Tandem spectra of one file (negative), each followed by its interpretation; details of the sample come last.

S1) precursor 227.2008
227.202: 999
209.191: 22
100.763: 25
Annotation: The ion is C14H27O2-. This scan alone may not settle the call. Observed at 483 s.

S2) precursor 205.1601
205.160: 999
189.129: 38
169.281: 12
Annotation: Likely formula C14H22O ([M-H]-, ion C14H21O-). This scan alone may not settle the call. Confidence 0.86. Observed at 496 s.
Fragment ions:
- 205.160 C14H21O- (precursor)
- 189.129 C13H17O- (CH4 lost)
Structure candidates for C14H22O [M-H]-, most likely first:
- 2,4-di-tert-Butylphenol, CC(C)(C)c1ccc(O)c(C(C)(C)C)c1: 39%
- 2,6-Di-tert-butylphenol, CC(C)(C)c1cccc(C(C)(C)C)c1O: 22%
- 2,5-Di-tert-butylphenol, CC(C)(C)c1ccc(C(C)(C)C)c(O)c1: 13%
- none of these: 26%

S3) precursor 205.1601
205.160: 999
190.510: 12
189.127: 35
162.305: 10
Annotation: The ion is C14H21O-. This scan alone may not settle the call. Observed at 497 s.

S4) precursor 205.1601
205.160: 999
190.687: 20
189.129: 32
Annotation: Likely formula C14H22O ([M-H]-, ion C14H21O-). Class: Benzene and substituted derivatives. This scan alone may not settle the call. Confidence 0.93. Observed at 499 s.
Fragment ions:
- 205.160 C14H21O- (precursor)
- 189.129 C13H17O- (CH4 lost)
Structure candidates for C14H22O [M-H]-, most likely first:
- 2,4-di-tert-Butylphenol, CC(C)(C)c1ccc(O)c(C(C)(C)C)c1: 30%
- 2,6-Di-tert-butylphenol, CC(C)(C)c1cccc(C(C)(C)C)c1O: 17%
- 2,5-Di-tert-butylphenol, CC(C)(C)c1ccc(C(C)(C)C)c(O)c1: 15%
- 3,5-Di-tert-butylphenol, CC(C)(C)c1cc(O)cc(C(C)(C)C)c1: 7%
- 3,4-ditert-butylphenol, CC(C)(C)c1ccc(O)cc1C(C)(C)C: 3%
- none of these: 28%

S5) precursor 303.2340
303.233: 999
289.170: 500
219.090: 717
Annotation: Ion formula probably C20H31O2-. Some main peaks are unassigned, so the spectrum may be mixed. Observed at 507 s.

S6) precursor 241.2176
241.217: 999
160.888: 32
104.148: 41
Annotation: Ion formula probably C15H29O2-. This scan alone may not settle the call. Observed at 510 s.

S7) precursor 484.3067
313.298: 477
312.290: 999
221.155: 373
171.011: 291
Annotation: Ion formula probably C29H42NO5-. Observed at 521 s.

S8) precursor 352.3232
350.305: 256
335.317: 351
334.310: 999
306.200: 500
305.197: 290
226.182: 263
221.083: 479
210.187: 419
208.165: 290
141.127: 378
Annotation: Ion formula probably C22H42NO2-. This scan alone may not settle the call. Observed at 527 s.

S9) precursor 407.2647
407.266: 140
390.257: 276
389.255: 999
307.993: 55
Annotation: Ion formula probably C20H39O8-. This scan alone may not settle the call. Confidence 0.79. Observed at 530 s.
Fragment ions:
- 407.266 C20H39O8- (precursor)
- 389.255 C20H37O7- (H2O lost)

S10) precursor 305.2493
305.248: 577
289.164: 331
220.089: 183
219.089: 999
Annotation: Ion formula probably C20H33O2-. This scan alone may not settle the call. Some main peaks are unassigned, so the spectrum may be mixed. The spectrum may be mixed. Observed at 531 s.

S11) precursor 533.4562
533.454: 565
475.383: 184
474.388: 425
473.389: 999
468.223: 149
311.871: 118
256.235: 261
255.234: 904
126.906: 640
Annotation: The ion is C32H62NaO4-. Another ion of the same compound would help confirm this. Some main peaks are unassigned, so the spectrum may be mixed. The spectrum may be mixed. Observed at 539 s.

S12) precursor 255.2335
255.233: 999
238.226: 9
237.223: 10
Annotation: The ion is C16H31O2-. This scan alone may not settle the call. Confidence 0.90. Observed at 540 s.
Fragment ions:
- 255.233 C16H31O2- (precursor)
- 237.223 C16H29O- (H2O lost)
Structure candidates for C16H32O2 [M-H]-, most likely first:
- Palmitic acid, CCCCCCCCCCCCCCCC(=O)O: 28%
- none of these: 72%

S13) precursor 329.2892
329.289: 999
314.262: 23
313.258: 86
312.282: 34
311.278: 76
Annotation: Ion formula probably C20H41OS-. This scan alone may not settle the call. Confidence 0.79. Observed at 540 s.
Fragment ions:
- 329.289 C20H41OS- (precursor)
- 313.258 C19H37OS- (CH4 lost)
- 311.278 C20H39S- (H2O lost)

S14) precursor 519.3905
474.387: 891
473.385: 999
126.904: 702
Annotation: Ion formula probably C28H55O8-. Some main peaks are unassigned, so the spectrum may be mixed. Observed at 541 s.

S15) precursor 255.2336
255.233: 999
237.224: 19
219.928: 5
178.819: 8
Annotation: The ion is C16H31O2-. This scan alone may not settle the call. Observed at 541 s.

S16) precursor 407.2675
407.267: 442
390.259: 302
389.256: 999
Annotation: The ion is C20H39O8-. This scan alone may not settle the call. Confidence 0.91. Observed at 544 s.
Fragment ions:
- 407.267 C20H39O8- (precursor)
- 389.256 C20H37O7- (H2O lost)

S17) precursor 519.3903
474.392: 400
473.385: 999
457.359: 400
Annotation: Ion formula probably C28H55O8-. Confidence 0.72. Observed at 545 s.
Fragment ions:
- 473.385 C27H53O6- (CH2O2 lost)

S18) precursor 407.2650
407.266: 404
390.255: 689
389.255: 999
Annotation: The ion is C20H39O8-. This scan alone may not settle the call. Confidence 0.91. Observed at 545 s.
Fragment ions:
- 407.266 C20H39O8- (precursor)
- 389.255 C20H37O7- (H2O lost)

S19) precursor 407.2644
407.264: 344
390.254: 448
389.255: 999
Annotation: The ion is C20H39O8-. This scan alone may not settle the call. Confidence 0.91. Observed at 549 s.
Fragment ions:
- 407.264 C20H39O8- (precursor)
- 389.255 C20H37O7- (H2O lost)

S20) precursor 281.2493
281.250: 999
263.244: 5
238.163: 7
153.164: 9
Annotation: The ion is C18H33O2-. This scan alone may not settle the call. Observed at 550 s.

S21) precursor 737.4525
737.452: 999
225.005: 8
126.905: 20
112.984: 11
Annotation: Ion formula probably C37H69O12S-. Observed at 552 s.

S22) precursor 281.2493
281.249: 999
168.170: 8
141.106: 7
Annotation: The ion is C18H33O2-. This scan alone may not settle the call. Observed at 552 s.

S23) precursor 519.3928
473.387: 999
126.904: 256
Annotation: Ion formula probably C28H55O8-. Confidence 0.60. Observed at 553 s.
Fragment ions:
- 473.387 C27H53O6- (CH2O2 lost)

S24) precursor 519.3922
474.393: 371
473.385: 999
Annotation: Ion formula probably C28H55O8-. Confidence 0.72. Observed at 558 s.
Fragment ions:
- 473.385 C27H53O6- (CH2O2 lost)

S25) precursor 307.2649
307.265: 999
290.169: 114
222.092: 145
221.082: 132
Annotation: Ion formula probably C20H35O2-. Observed at 563 s.

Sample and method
Sample origin: Asparagopsis taxiformis
MS platform: Bruker timsTOF
Study design: Seasonal survey of the red alga Asparagopsis taxiformis at Mediterranean sites, linking metabolite profiles to season and seawater temperature. Extracts of gametophytes were separated into crude and vacuum liquid chromatography fractions and profiled by LC-MS/MS.
Sample: time: Summer; material: gametophyte thalli; extract: crude extract; sampling year: 2023; site: Bat galim
Title: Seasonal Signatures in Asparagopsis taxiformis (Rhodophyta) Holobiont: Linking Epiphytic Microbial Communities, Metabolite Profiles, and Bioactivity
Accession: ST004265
